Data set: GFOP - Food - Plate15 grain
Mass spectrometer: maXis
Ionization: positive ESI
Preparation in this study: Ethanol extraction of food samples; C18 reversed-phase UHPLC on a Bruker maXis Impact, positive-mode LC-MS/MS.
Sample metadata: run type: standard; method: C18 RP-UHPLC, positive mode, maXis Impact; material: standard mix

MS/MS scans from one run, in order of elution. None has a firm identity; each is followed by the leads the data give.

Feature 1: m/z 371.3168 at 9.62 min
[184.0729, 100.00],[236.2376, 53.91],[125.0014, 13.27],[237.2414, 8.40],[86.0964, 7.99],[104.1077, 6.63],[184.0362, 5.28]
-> By mass alone: 104.1077 C5H14NO+, 86.0964 C5H12N+.

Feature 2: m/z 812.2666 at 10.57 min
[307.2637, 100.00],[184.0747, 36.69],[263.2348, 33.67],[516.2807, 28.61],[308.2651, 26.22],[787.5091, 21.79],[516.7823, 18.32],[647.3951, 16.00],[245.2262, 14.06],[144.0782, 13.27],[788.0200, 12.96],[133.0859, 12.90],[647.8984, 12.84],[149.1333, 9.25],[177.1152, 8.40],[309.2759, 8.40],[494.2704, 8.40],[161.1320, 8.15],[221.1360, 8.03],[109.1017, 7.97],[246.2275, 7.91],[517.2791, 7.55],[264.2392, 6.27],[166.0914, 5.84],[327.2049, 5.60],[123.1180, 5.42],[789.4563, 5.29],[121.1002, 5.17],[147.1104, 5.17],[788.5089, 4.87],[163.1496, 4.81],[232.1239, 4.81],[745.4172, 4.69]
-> By mass alone: 161.1320 C12H17+, 109.1017 C8H13+.

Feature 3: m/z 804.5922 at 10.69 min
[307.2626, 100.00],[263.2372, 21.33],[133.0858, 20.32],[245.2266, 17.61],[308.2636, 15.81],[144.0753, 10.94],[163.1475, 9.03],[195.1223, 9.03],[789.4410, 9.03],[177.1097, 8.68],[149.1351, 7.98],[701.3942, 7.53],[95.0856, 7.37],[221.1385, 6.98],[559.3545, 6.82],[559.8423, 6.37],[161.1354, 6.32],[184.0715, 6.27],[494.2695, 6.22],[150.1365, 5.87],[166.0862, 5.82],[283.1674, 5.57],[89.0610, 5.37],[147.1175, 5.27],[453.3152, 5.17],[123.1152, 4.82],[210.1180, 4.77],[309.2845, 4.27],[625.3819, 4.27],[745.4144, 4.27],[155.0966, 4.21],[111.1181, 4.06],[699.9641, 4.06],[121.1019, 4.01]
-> By mass alone: 163.1475 C12H19+, 147.1175 C11H15+, 95.0856 C7H11+.
